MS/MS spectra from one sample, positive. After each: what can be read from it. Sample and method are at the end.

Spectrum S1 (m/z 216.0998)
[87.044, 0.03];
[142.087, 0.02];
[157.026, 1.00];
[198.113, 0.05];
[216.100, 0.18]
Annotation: Ion C11H15NNaO2+, likely [M+Na]+ of C11H15NO2; structure open. This ion alone may not settle the call. It comes off at 430 s.
Assigned peaks: 157.026 C8H6NaO2+ (C3H9N lost); 216.100 C11H15NNaO2+ precursor

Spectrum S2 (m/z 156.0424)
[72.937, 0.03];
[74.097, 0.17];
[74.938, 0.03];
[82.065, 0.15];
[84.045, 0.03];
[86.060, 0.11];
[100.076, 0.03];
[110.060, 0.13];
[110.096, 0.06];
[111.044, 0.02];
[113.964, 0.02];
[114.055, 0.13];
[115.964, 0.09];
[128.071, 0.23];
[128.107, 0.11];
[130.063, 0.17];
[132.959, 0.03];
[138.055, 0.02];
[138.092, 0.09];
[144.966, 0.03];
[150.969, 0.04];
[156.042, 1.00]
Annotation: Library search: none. No confident formula. By mass alone: 111.044 C6H7O2+, 84.045 C4H6NO+. It comes off at 458 s.

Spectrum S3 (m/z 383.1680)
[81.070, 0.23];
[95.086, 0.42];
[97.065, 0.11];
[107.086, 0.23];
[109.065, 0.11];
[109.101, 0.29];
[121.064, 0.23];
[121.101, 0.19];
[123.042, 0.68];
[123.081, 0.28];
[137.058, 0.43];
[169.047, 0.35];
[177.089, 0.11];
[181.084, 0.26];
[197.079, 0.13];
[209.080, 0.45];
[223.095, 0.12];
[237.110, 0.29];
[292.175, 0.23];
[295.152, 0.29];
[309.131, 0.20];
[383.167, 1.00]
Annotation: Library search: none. No confident formula. Neutral losses: C6H10O4 to 237.110. By mass alone: 123.081 C8H11O+, 121.101 C9H13+, 109.101 C8H13+, 107.086 C8H11+, 97.065 C6H9O+, 95.086 C7H11+, 81.070 C6H9+. It comes off at 789 s.

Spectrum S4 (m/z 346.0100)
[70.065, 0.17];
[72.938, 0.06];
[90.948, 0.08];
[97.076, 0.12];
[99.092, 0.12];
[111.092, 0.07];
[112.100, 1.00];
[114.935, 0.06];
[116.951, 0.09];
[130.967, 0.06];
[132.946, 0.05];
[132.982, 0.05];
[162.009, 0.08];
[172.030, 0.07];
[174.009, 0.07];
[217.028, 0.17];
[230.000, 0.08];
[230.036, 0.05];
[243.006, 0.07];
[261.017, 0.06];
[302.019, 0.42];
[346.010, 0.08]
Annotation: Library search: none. No confident formula. By mass alone: 111.092 C6H11N2+, 99.092 C5H11N2+, 97.076 C5H9N2+, 70.065 C4H8N+. Often a marker: 70.065 (proline immonium); isomers are possible. It comes off at 935 s.

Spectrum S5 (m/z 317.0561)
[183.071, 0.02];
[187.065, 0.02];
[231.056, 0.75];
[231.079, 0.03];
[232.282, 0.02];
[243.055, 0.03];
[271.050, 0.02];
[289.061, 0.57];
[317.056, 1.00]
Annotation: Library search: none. Candidate ion formulas, none certain: C10H13N4O6S+ (score 0.09, explains 81%). Neutral losses: CO to 289.061, C3H2O3 to 231.056. It comes off at 520 s.

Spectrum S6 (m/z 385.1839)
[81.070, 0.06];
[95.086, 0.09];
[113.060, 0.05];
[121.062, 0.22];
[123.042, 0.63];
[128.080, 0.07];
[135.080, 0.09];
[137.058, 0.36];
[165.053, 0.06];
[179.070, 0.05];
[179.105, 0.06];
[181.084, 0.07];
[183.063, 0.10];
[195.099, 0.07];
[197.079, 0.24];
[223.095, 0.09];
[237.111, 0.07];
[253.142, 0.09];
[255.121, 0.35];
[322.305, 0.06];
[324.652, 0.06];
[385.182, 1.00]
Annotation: Ion formula probably C17H30NaO8+. It comes off at 704 s.
Assigned peaks: 81.070 C6H9+; 95.086 C7H11+; 113.060 C6H9O2+; 121.062 C6H10NaO+; 123.042 C5H8NaO2+; 135.080 C9H11O+; 137.058 C6H10NaO2+; 165.053 C7H10NaO3+; 179.070 C10H11O3+; 179.105 C9H16NaO2+; 181.084 C8H14NaO3+; 183.063 C7H12NaO4+; 195.099 C9H16NaO3+; 197.079 C8H14NaO4+; 223.095 C10H16NaO4+; 237.111 C11H18NaO4+; 253.142 C12H22NaO4+; 255.121 C11H20NaO5+; 385.182 C17H30NaO8+ precursor

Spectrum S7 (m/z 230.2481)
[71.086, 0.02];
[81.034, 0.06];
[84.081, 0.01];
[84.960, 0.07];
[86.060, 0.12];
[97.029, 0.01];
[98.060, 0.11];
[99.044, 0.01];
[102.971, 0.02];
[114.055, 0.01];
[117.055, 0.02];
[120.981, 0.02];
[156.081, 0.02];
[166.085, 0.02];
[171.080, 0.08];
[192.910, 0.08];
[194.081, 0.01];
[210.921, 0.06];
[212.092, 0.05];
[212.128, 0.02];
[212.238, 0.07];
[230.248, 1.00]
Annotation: Ion formula probably C14H32NO+. It comes off at 582 s.

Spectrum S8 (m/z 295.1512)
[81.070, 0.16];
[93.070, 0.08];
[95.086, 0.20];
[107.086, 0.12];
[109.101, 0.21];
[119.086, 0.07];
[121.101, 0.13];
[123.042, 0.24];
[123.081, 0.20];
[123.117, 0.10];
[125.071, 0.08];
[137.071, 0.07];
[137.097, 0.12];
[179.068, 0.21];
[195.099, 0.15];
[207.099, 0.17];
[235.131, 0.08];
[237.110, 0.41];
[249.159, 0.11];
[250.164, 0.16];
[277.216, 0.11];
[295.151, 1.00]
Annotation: Ion C14H24NaO5+, likely [M+Na]+ of C14H24O5; structure open. It comes off at 820 s.
Assigned peaks: 81.070 C6H9+; 93.070 C7H9+; 95.086 C7H11+; 107.086 C8H11+; 109.101 C8H13+; 119.086 C9H11+; 121.101 C9H13+; 123.042 C5H8NaO2+; 123.081 C8H11O+; 123.117 C9H15+; 137.097 C9H13O+; 179.068 C8H12NaO3+; 195.099 C9H16NaO3+; 207.099 C10H16NaO3+ (C4H8O2 lost); 235.131 C12H20NaO3+ (C2H4O2 lost); 237.110 C11H18NaO4+ (C3H6O lost); 295.151 C14H24NaO5+ precursor

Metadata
Instrument: Q Exactive
Sample: method: Scherzo column, positive ESI, Q Exactive; run type: blank
Dataset: Tomato Endophyte Positive Mode
